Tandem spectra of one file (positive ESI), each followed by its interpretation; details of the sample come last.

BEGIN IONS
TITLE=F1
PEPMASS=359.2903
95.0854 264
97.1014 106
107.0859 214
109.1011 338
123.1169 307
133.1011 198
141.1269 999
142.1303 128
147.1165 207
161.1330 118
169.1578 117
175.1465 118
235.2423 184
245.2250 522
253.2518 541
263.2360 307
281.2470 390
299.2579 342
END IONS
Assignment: Tentative formulas, best first: C19H39N2O4+ 0.23. Small ions: 147.1165 C11H15+, 141.1269 C9H17O+, 133.1011 C10H13+, 123.1169 C9H15+, 109.1011 C8H13+, 97.1014 C7H13+, 95.0854 C7H11+. RT 7.5 min.

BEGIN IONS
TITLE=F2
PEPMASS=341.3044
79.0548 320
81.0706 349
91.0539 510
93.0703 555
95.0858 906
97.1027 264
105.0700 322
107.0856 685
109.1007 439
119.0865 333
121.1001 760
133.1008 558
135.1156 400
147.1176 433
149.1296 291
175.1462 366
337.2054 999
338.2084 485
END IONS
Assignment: Ion C21H41O3+, likely [M+H]+ of C21H40O3; structure open. Estimated probability 0.88. RT 7.5 min.
Fragment ions: 79.0548: C6H7+ | 81.0706: C6H9+ | 91.0539: C7H7+ | 93.0703: C7H9+ | 95.0858: C7H11+ | 105.0700: C8H9+ | 107.0856: C8H11+ | 109.1007: C8H13+ | 121.1001: C9H13+ | 133.1008: C10H13+ | 135.1156: C10H15+

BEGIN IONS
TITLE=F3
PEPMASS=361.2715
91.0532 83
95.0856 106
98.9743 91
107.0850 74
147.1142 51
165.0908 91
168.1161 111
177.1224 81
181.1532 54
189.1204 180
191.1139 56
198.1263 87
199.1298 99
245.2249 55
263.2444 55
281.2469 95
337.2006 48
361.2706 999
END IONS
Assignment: Small ions: 107.0850 C8H11+, 95.0856 C7H11+, 91.0532 C7H7+. Commonly read as 91.0532 (benzyl or tropylium), though other structures fit. RT 7.6 min.

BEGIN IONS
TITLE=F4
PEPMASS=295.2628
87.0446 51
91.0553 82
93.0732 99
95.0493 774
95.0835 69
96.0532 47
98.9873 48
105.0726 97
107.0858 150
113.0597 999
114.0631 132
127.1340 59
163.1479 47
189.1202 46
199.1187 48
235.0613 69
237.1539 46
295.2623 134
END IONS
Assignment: Best ion formula, uncertain: C19H35O2+. Estimated probability 0.88. RT 7.6 min.
Fragment ions: 87.0446: C4H7O2+ | 95.0493: C6H7O+ | 107.0858: C8H11+ (C11H24O2 lost) | 113.0597: C6H9O2+ (C13H26 lost) | 163.1479: C12H19+ (C7H16O2 lost) | 295.2623: C19H35O2+ (precursor)
Possible structures for C19H34O2 [M+H]+ (probability): 8% tridecyl (2E,4E)-hexa-2,4-dienoate, CC=CC=CC(=O)OCCCCCCCCCCCCC | 7% tridecyl (E)-3-cyclopropylprop-2-enoate, CCCCCCCCCCCCCOC(=O)C=CC1CC1 | 4% 9-(3-methyl-5-pentylfuran-2-yl)nonan-1-ol, CCCCCc1cc(C)c(CCCCCCCCCO)o1 | 81% something else

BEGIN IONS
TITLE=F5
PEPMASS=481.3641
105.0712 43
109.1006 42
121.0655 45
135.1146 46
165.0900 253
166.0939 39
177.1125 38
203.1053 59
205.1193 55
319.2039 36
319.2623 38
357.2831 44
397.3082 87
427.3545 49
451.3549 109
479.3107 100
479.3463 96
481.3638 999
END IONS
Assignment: Small ions: 109.1006 C8H13+. RT 7.8 min.

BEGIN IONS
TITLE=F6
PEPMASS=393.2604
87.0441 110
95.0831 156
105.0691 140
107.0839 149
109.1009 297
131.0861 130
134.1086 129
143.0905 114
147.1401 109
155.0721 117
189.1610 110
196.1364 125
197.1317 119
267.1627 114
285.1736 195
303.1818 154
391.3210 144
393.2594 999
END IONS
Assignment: Best ion formula, uncertain: C21H38NaO5+. This spectrum alone may not be enough to confirm it. RT 7.8 min.

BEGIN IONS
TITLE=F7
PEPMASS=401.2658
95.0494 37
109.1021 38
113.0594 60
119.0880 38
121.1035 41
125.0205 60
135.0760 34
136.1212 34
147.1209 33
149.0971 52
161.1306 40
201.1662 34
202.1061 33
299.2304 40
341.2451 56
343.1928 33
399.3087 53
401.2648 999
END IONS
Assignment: Best ion formula, uncertain: C25H37O4+. This spectrum alone may not be enough to confirm it. RT 7.9 min.

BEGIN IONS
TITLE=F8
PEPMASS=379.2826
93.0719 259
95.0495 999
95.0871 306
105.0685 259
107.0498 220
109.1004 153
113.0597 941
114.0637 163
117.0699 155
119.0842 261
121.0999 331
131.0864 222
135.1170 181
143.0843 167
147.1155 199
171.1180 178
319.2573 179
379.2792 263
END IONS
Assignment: Small ions: 147.1155 C11H15+, 143.0843 C11H11+, 135.1170 C10H15+, 117.0699 C9H9+, 113.0597 C6H9O2+, 109.1004 C8H13+, 95.0495 C6H7O+. RT 8.0 min.

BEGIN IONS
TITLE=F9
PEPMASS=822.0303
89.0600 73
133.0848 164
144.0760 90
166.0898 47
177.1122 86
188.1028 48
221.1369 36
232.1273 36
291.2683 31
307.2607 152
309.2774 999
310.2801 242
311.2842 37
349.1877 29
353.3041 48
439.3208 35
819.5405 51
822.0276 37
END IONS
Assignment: Small ions: 144.0760 C5H10N3O2+, 89.0600 C4H9O2+. RT 8.1 min.

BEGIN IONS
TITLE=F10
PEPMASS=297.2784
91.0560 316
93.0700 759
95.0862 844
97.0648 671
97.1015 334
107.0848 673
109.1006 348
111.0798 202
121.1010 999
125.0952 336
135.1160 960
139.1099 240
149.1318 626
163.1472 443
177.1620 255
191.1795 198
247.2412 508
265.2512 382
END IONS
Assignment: Ion C19H37O2+, likely [M+H]+ of C19H36O2; structure open. Likely class: Fatty Acyls. Estimated probability 0.82. RT 8.2 min.
Fragment ions: 93.0700: C7H9+ | 97.0648: C6H9O+ | 97.1015: C7H13+ | 107.0848: C8H11+ (C11H26O2 lost) | 109.1006: C8H13+ (C11H24O2 lost) | 111.0798: C7H11O+ (C12H26O lost) | 121.1010: C9H13+ (C10H24O2 lost) | 125.0952: C8H13O+ (C11H24O lost) | 135.1160: C10H15+ (C9H22O2 lost) | 149.1318: C11H17+ (C8H20O2 lost) | 163.1472: C12H19+ (C7H18O2 lost) | 247.2412: C18H31+ (CH6O2 lost) | 265.2512: C18H33O+ (CH4O lost)

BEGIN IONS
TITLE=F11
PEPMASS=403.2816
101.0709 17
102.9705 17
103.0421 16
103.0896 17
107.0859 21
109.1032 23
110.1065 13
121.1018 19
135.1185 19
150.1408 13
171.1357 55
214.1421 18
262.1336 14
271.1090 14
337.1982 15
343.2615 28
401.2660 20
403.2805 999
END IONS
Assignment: Neutral losses: C2H4O2 to 343.2615. Small ions: 101.0709 C4H9N2O+. RT 8.2 min.

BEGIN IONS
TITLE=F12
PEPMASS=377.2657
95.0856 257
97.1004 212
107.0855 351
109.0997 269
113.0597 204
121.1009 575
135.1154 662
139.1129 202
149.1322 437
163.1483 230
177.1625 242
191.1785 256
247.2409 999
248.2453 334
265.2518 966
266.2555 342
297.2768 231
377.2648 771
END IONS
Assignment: Small ions: 163.1483 C12H19+, 149.1322 C11H17+, 121.1009 C9H13+, 113.0597 C6H9O2+, 107.0855 C8H11+, 97.1004 C7H13+, 95.0856 C7H11+. RT 8.3 min.

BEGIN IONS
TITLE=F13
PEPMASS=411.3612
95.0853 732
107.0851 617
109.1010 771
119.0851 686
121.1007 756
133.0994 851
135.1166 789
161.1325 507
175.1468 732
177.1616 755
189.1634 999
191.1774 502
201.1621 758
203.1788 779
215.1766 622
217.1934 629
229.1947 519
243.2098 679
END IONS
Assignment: Ion C29H47O+, likely [M+H]+ of C29H46O; structure open. Estimated probability 0.82. RT 8.3 min.
Fragment ions: 95.0853: C7H11+ | 107.0851: C8H11+ | 109.1010: C8H13+ | 119.0851: C9H11+ | 121.1007: C9H13+ | 135.1166: C10H15+ | 161.1325: C12H17+ | 175.1468: C13H19+ | 189.1634: C14H21+ | 201.1621: C15H21+ | 203.1788: C15H23+ | 217.1934: C16H25+ (C13H22O lost) | 229.1947: C17H25+ (C12H22O lost) | 243.2098: C18H27+ (C11H20O lost)
Possible structures for C29H46O [M+H]+ (probability): 29% CC1(C)CCC2CCC3(C)C(=CCC4C5(C)CCC(=O)C(C)(C)C5CCC43C)C2C1 | 3% CC1CCC2(C)CCC3(C)C(=CCC4C5(C)CCC(=O)C(C)C5CCC43C)C2C1C | 68% something else

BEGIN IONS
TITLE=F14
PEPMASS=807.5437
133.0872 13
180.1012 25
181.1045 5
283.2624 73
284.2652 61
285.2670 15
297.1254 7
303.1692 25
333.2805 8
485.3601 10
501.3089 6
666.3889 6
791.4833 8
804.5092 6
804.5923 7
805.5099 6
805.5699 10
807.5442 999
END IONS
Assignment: The ion is C40H80NaO14+. This ion alone may not settle the call. RT 8.3 min.

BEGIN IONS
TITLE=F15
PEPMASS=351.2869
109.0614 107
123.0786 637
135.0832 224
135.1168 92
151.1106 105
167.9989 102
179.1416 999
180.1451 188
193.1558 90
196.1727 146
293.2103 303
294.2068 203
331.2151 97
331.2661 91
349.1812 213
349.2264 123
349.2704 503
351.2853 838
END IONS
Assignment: The ion is C20H40NaO3+. This ion alone may not settle the call. RT 8.5 min.

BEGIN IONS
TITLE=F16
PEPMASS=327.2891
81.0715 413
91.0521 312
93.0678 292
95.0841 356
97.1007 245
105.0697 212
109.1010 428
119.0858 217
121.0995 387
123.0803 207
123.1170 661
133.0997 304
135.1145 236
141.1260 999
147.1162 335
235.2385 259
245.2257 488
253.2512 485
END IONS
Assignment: Small ions: 123.1170 C9H15+, 123.0803 C8H11O+, 119.0858 C9H11+, 109.1010 C8H13+, 105.0697 C8H9+, 97.1007 C7H13+. RT 8.6 min.

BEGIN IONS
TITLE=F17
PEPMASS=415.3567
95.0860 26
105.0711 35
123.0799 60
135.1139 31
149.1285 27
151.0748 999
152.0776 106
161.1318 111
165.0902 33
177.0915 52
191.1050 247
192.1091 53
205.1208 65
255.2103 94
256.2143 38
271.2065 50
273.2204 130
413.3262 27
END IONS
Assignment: Best ion formula, uncertain: C28H47O2+. Likely class: Prenol lipids. Estimated probability 0.87. RT 8.8 min.
Fragment ions: 123.0799: C8H11O+ | 151.0748: C9H11O2+ | 161.1318: C12H17+ | 191.1050: C12H15O2+ | 205.1208: C13H17O2+ | 255.2103: C19H27+ (C9H20O2 lost) | 273.2204: C19H29O+ (C9H18O lost)
Possible structures for C28H46O2 [M+H]+ (probability): 28% CC(C)=CCCC(C)CCCC(C)CCCC1(C)CCc2cc(O)c(C)c(C)c2O1 | 13% CC(C)=CCCC(C)CCCC(C)CCCC1(C)CCc2c(C)c(O)cc(C)c2O1 | 59% something else

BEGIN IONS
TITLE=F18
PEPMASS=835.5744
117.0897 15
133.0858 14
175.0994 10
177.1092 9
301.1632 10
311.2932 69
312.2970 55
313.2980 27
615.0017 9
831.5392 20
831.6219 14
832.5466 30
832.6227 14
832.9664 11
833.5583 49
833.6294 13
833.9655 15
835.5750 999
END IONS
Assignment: The ion is C42H84NaO14+. This ion alone may not settle the call. RT 8.9 min.

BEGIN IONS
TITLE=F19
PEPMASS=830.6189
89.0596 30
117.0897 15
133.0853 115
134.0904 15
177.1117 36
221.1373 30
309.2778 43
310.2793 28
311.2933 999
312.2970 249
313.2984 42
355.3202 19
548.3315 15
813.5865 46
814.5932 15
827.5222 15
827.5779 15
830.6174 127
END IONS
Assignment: [M+NH4]+ of C42H84O14; probably CCCCCCCCCCCCCCCCCC(=O)OCCOCCOCCOCCOCCOCCOCCOCCOCCOCCOCCOCCO or a near isomer. Likely class: Fatty Acyls. Estimated probability 0.71. RT 8.9 min.
Fragment ions: 133.0853: C6H13O3+ | 309.2778: C20H37O2+ | 311.2933: C20H39O2+ | 813.5865: C42H85O14+ (NH3 lost) | 830.6174: C42H88NO14+ (precursor)
Possible structures for C42H84O14 [M+NH4]+ (probability): 71% CCCCCCCCCCCCCCCCCC(=O)OCCOCCOCCOCCOCCOCCOCCOCCOCCOCCOCCOCCO | 29% something else

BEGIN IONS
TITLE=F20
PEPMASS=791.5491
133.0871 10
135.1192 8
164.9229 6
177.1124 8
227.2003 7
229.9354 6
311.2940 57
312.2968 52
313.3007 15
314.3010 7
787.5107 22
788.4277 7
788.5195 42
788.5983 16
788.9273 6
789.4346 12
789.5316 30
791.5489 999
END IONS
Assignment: The ion is C40H80NaO13+. This ion alone may not settle the call. RT 9.0 min.

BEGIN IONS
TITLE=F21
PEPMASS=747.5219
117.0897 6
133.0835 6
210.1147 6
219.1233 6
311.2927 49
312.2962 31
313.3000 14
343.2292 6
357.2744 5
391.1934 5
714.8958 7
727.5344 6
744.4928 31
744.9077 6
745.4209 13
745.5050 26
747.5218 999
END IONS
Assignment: Best ion formula, uncertain: C38H76NaO12+. RT 9.0 min.

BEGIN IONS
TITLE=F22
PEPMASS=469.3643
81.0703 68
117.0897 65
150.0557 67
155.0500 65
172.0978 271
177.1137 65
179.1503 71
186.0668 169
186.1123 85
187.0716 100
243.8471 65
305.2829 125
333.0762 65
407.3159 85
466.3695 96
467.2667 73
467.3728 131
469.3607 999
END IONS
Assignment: Small ions: 81.0703 C6H9+. RT 9.0 min.

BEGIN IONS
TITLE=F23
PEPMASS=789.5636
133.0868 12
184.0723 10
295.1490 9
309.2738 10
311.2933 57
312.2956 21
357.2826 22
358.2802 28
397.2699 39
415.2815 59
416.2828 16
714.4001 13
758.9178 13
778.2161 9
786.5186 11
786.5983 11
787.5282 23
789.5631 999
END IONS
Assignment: The ion is C48H78NaO7+. This ion alone may not settle the call. RT 9.1 min.

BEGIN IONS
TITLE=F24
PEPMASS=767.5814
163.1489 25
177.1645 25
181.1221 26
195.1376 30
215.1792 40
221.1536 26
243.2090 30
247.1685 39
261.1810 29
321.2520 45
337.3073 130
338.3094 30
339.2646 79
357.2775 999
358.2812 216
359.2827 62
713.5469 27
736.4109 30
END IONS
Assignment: Tentatively CC(CCC(=O)OC1CCC2(C)C(CCC3C2CC(O)C2(C)C(C(C)CCC(=O)O)CCC32)C1)C1CCC2C3CCC4CC(O)CCC4(C)C3CC(O)C12C or a related isomer (C48H78O7, [M+H]+). Likely class: Steroids and steroid derivatives. Estimated probability 0.52. RT 9.1 min.
Fragment ions: 337.3073: C22H41O2+ | 357.2775: C24H37O2+
Possible structures for C48H78O7 [M+H]+ (probability): 12% CC(CCC(=O)OC1CCC2(C)C(C1)CC(O)C1C2CCC2(C)C(C(C)CCC(=O)O)CCC12)C1CCC2C3C(O)CC4CC(O)CCC4(C)C3CCC12C | 8% CC(CCC(=O)OC1CCC2(C)C(CCC3C2CC(O)C2(C)C(C(C)CCC(=O)O)CCC32)C1)C1CCC2C3CCC4CC(O)CCC4(C)C3CC(O)C12C | 3% CC(CCC(=O)O)C1CCC2C3C(O)CC4CC(OC(=O)CCC(C)C5CCC6C7CCC8CC(O)CCC8(C)C7CC(O)C56C)CCC4(C)C3CCC12C | 3% CC(CCC(=O)OC1CCC2(C)C(C1)CC(O)C1C2CCC2(C)C(C(C)CCC(=O)O)CCC12)C1CCC2C3CC(O)C4CC(O)CCC4(C)C3CCC12C | 3% CC(CCC(=O)OC1CC2CC(O)CCC2(C)C2CCC3(C)C(C(C)CCC(=O)O)CCC3C12)C1CCC2C3C(O)CC4CC(O)CCC4(C)C3CCC12C | 71% something else

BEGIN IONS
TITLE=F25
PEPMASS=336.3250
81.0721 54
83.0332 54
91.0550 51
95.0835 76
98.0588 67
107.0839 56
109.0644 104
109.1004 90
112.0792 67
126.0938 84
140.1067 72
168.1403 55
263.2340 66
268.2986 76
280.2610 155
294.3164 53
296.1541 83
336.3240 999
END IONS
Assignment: Best ion formula, uncertain: C22H42NO+. RT 9.1 min.

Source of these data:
Organism: Homo sapiens
Instrument: maXis (Bruker Daltonics maXis series)
Preparation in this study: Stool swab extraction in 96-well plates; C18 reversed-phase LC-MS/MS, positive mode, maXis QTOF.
Dose: dilution factor 2
Material: human stool
Project: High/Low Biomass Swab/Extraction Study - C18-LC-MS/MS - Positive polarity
